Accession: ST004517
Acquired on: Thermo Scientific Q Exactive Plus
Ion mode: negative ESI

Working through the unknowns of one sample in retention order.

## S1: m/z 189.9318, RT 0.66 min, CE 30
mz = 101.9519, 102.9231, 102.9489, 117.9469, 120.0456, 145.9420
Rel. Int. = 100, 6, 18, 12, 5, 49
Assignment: Reads as inorganic or metal-containing ion.

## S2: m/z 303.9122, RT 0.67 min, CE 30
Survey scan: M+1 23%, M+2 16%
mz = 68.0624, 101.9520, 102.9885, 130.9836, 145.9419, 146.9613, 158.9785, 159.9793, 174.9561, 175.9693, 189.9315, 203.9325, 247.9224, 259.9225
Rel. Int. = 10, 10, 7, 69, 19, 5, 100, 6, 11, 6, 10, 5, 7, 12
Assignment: Reads as inorganic or metal-containing ion.

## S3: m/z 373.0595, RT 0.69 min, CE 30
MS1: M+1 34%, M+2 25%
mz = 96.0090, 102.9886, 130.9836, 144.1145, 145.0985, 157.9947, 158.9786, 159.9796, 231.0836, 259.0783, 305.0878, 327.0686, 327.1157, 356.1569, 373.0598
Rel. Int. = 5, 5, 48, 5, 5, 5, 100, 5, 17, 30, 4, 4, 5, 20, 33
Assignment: By mass alone: 145.0985 C6H13N2O2-, 144.1145 C6H14N3O-. No confident formula. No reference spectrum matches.

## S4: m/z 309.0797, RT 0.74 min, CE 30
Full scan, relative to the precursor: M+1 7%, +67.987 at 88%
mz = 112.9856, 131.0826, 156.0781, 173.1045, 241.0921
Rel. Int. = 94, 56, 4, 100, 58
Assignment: By mass alone: 173.1045 C6H13N4O2-, 131.0826 C5H11N2O2-. No confident formula. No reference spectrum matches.

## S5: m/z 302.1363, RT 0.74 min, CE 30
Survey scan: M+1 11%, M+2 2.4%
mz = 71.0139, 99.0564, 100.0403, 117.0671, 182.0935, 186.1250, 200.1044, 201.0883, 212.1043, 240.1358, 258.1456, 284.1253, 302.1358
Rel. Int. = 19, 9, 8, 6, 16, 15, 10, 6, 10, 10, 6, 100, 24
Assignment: Tentatively Nicotianamine, NC(CCNC(CCN1CCC1C(=O)O)C(=O)O)C(=O)O (C12H21N3O6, [M-H]-). Likely class: Carboxylic acids and derivatives.
Candidates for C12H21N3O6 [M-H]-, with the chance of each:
- Nicotianamine, NC(CCNC(CCN1CCC1C(=O)O)C(=O)O)C(=O)O, p=54%
- not listed, p=46%
Peaks:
- 302.1358: precursor
- 284.1253: C12H18N3O5- (H2O lost)
- 258.1456: C11H20N3O4- (CO2 lost)
- 240.1358: C11H18N3O3- (CH2O3 lost)
- 212.1043: C9H14N3O3- (C3H6O3 lost)
- 201.0883: C8H13N2O4-
- 200.1044: C8H14N3O3-
- 186.1250: C8H16N3O2-
- 182.0935: C8H12N3O2-
- 117.0671: C4H9N2O2-
- 100.0403: C4H6NO2-
- 99.0564: C4H7N2O-
- 71.0139: C3H3O2-

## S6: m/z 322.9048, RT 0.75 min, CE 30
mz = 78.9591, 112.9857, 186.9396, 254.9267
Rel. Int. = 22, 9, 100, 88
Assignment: Reads as inorganic or metal-containing ion. The spectrum may be mixed.

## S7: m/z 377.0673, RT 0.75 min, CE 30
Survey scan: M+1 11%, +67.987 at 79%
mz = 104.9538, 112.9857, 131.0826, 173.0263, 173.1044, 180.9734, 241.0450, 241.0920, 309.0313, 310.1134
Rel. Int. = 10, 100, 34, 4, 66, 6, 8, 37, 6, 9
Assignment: By mass alone: 173.1044 C6H13N4O2-, 131.0826 C5H11N2O2-. No confident formula. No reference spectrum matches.

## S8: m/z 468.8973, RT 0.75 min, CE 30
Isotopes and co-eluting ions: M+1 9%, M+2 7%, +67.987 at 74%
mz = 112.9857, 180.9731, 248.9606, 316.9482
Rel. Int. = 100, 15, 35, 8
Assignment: Probably not a sample metabolite as such: salt cluster ion, C7H3O10F6Na3K-.

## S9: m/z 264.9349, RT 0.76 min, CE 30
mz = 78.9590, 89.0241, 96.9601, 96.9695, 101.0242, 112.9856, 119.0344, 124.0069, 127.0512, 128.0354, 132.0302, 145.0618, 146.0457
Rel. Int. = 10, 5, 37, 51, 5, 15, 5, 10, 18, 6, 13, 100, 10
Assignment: Probably not a sample metabolite as such: salt cluster ion, C4H4O8Na2K-. This scan alone may not settle the call. The spectrum may be mixed.

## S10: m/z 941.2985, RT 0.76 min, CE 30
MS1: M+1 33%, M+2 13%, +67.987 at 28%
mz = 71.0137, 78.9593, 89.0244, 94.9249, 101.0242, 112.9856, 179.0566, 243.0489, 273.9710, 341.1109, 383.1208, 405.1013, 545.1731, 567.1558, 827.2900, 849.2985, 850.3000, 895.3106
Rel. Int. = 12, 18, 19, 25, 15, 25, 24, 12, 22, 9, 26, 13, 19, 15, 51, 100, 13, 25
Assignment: By mass alone: 101.0242 C4H5O3-, 89.0244 C3H5O3-, 71.0137 C3H3O2-. No confident formula. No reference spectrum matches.

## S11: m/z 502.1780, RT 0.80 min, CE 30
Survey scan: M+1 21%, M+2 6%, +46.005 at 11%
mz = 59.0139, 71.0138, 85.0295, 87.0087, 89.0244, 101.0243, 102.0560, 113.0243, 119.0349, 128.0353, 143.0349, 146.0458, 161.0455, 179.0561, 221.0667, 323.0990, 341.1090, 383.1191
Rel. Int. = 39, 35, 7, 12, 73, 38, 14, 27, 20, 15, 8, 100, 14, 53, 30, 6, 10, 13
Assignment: Ion C18H32NO15-, likely [M-H]- of C18H33NO15; structure open.
Candidates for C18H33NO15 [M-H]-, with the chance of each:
- NC1C(O)OC(COC2OC(COC3OC(CO)C(O)C(O)C3O)C(O)C(O)C2O)C(O)C1O, p=6%
- NC1C(O)OC(CO)C(OC2OC(COC3OC(CO)C(O)C(O)C3O)C(O)C(O)C2O)C1O (in silico), p=6%
- not listed, p=88%
Peaks:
- 383.1191: C14H23O12-
- 341.1090: C12H21O11-
- 323.0990: C12H19O10-
- 221.0667: C8H13O7-
- 179.0561: C6H11O6-
- 161.0455: C6H9O5-
- 146.0458: C5H8NO4-
- 143.0349: C6H7O4-
- 128.0353: C5H6NO3-
- 119.0349: C4H7O4-
- 113.0243: C5H5O3-
- 102.0560: C4H8NO2-
- 101.0243: C4H5O3-
- 89.0244: C3H5O3-
- 87.0087: C3H3O3-
- 85.0295: C4H5O2-
- 71.0138: C3H3O2-
- 59.0139: C2H3O2-

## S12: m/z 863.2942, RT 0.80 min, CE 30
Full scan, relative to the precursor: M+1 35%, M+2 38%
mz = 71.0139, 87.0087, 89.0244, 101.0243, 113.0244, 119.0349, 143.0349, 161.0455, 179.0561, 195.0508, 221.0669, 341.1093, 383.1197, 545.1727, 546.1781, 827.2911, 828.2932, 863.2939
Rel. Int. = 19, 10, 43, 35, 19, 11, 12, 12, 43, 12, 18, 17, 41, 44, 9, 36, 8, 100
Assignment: By mass alone: 161.0455 C6H9O5-, 143.0349 C6H7O4-, 119.0349 C4H7O4-, 113.0244 C5H5O3-, 101.0243 C4H5O3-, 89.0244 C3H5O3-, 87.0087 C3H3O3-, 71.0139 C3H3O2-. No confident formula. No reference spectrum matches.

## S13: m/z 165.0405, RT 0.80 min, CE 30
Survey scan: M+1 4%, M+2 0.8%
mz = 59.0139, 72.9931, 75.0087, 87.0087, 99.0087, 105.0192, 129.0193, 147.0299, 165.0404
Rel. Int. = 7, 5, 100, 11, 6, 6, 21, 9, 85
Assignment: Likely Xylonic acid, O=C(O)C(O)C(O)C(O)CO (C5H10O6, [M-H]-). Likely class: Organooxygen compounds.
Candidates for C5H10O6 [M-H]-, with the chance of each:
- Xylonic acid, O=C(O)C(O)C(O)C(O)CO, p=79%
- not listed, p=21%
Peaks:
- 165.0404: precursor
- 147.0299: C5H7O5- (H2O lost)
- 129.0193: C5H5O4- (2 H2O lost)
- 105.0192: C3H5O4- (C2H4O2 lost)
- 99.0087: C4H3O3- (CH6O3 lost)
- 87.0087: C3H3O3- (C2H6O3 lost)
- 75.0087: C2H3O3- (C3H6O3 lost)
- 72.9931: C2HO3- (C3H8O3 lost)
- 59.0139: C2H3O2- acetate or sugar cross-ring ion

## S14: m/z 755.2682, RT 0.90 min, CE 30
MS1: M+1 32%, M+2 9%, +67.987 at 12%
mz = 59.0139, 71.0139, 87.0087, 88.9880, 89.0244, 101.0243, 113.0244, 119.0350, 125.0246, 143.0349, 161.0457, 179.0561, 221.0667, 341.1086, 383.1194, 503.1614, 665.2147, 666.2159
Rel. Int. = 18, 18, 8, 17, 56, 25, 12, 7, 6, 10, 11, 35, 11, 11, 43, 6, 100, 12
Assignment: Tentative formulas, best first: C35H48O16P-, score 0.78; C37H43N2O15-, score 0.18. Top candidate: [M-H]- of C35H49O16P. Assuming C35H48O16P-: main product ions: 665.2147 C35H38O11P-, 221.0667 C8H13O7-, 179.0561 C6H11O6-, 161.0457 C6H9O5-, 143.0349 C6H7O4-, 125.0246 C6H5O3-, 119.0350 C4H7O4-, 113.0244 C5H5O3-, 101.0243 C4H5O3-, 89.0244 C3H5O3-, 88.9880 C2HO4-, 87.0087 C3H3O3-, 71.0139 C3H3O2-, 59.0139 C2H3O2-. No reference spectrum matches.

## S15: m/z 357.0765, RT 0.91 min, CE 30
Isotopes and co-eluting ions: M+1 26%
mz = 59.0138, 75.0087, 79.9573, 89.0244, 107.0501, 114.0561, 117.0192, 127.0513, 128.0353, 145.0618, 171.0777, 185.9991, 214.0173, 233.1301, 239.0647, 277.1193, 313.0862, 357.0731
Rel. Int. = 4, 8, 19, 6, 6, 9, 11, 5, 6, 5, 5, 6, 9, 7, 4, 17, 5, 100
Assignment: Mass differences fit CO2 to 313.0862, SO3 to 277.1193. Tentative formulas, best first: C14H17N2O7S-, score 0.71. Top candidate: [M-H]- of C14H18N2O7S. Assuming C14H17N2O7S-: peaks explained: 313.0862 C13H17N2O5S-, 277.1193 C14H17N2O4-, 233.1301 C13H17N2O2-, 214.0173 C8H8NO4S-, 171.0777 C7H11N2O3-, 145.0618 C5H9N2O3-, 128.0353 C5H6NO3-, 127.0513 C5H7N2O2-, 117.0192 C4H5O4-, 114.0561 C5H8NO2-, 107.0501 C7H7O-, 89.0244 C3H5O3-, 75.0087 C2H3O3-, 59.0138 C2H3O2-. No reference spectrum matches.
